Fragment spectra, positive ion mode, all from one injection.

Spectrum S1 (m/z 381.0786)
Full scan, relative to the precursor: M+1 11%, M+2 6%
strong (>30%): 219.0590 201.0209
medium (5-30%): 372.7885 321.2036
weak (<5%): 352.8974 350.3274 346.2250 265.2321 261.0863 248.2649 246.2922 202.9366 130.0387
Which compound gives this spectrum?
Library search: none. Tentative formulas, best first: C13H21N2O7S2+ (49% of fragment height). Eluted at 13.8 min. Collision energy 35.

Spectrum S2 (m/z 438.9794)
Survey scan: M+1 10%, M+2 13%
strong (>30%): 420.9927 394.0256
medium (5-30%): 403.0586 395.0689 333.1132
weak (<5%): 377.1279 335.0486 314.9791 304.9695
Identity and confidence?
Reads as inorganic or metal-containing ion. This scan alone may not settle the call. Eluted at 15.2 min. Collision energy 35.

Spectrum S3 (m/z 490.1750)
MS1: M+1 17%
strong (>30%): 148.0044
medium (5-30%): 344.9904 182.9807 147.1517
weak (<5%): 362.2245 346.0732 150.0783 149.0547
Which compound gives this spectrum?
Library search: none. No formula scored well. Eluted at 12.2 min. Collision energy 35.

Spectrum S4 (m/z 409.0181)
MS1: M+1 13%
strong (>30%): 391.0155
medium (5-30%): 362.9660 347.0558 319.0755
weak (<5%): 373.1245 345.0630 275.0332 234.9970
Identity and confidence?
Reads as inorganic or metal-containing ion. This scan alone may not settle the call. Eluted at 14.6 min. Collision energy 35.

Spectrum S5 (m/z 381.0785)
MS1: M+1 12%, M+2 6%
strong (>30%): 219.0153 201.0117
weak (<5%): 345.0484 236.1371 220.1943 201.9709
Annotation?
Reads as inorganic or metal-containing ion. This scan alone may not settle the call. Eluted at 13.2 min. Collision energy 35.

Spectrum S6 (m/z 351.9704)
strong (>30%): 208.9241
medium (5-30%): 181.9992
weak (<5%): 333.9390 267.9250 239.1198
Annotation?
Reads as inorganic or metal-containing ion. Eluted at 11.5 min. Collision energy 35.

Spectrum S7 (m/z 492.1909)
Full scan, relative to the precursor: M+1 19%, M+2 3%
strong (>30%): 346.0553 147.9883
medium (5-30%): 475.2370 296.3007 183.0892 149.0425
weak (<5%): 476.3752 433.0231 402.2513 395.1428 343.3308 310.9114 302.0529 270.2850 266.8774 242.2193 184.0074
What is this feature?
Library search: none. No formula scored well. Eluted at 12.2 min. Collision energy 35.

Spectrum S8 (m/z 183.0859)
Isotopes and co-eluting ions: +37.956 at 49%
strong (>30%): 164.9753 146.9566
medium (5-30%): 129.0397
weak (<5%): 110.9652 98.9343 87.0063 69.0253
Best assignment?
The ion is C6H15O6+. This scan alone may not settle the call. Much of the strong signal is not assigned to this ion. Eluted at 12.2 min. Collision energy 35.

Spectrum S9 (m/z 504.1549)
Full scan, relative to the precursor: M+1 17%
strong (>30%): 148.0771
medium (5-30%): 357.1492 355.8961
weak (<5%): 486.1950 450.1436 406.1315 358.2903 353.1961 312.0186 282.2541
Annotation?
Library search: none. No formula scored well. Eluted at 12.1 min. Collision energy 35.

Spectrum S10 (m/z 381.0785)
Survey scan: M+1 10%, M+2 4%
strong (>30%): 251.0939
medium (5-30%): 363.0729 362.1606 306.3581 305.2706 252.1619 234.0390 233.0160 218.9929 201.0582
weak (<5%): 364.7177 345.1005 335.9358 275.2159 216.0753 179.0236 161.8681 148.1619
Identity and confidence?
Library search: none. Tentative formulas, best first: C13H21N2O7S2+ (49% of fragment height). Eluted at 14.9 min. Collision energy 35.

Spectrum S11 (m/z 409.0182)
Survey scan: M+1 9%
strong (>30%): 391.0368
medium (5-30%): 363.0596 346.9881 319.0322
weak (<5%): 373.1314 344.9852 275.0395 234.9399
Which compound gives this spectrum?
Reads as inorganic or metal-containing ion. This scan alone may not settle the call. Eluted at 15.2 min. Collision energy 35.

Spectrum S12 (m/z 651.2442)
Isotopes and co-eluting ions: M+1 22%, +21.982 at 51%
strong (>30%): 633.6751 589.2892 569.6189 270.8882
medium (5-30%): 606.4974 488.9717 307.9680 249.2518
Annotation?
Tentative composition C23H43N2O19+. Much of the strong signal is not assigned to this ion. Eluted at 13.3 min. Collision energy 35.

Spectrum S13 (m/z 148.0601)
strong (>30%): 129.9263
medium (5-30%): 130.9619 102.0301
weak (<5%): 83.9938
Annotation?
Tentative composition C5H10NO4+. This scan alone may not settle the call. Much of the strong signal is not assigned to this ion. Eluted at 12.1 min. Collision energy 35.

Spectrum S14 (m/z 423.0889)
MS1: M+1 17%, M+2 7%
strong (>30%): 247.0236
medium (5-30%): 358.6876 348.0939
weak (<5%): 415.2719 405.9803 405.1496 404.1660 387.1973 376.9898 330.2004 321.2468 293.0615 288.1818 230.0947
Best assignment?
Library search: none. Tentative formulas, best first: C14H19N2O13+ (48% of fragment height). Eluted at 14.0 min. Collision energy 35.

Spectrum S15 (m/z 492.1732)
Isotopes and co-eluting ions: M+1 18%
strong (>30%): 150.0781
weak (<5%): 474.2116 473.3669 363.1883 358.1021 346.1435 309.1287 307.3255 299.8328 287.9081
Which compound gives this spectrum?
[M+H]+ of C24H24F3N3O5; best candidate, uncertain: CCn1cc(C(=O)O)c(=O)c2cc(F)c(N3CCN(c4ccccc4OC)CC3)c(OC(F)F)c21. This scan alone may not settle the call. Eluted at 14.4 min. Collision energy 35.
Annotated peaks: m/z 150.0781 C8H10N2O+•
Chance of each structure for C24H24F3N3O5 [M+H]+: CCn1cc(C(=O)O)c(=O)c2cc(F)c(N3CCN(c4ccccc4OC)CC3)c(OC(F)F)c21: 0.54; other: 0.46

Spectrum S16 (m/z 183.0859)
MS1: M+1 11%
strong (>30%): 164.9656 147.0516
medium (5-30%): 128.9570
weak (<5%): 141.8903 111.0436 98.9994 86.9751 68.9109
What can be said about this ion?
The ion is C6H15O6+. This scan alone may not settle the call. Much of the strong signal is not assigned to this ion. Eluted at 12.7 min. Collision energy 35.

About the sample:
Listed for the study as a whole: Petroselinum crispum, blank sample
MS platform: LTQ-FT (Thermo Fisher Scientific)
Sample metadata: tissue: root; cultivar: Paramount; treatment: cultivation shelf grown; organism: Petroselinum crispum
Title: LC-MS analysis of parsley
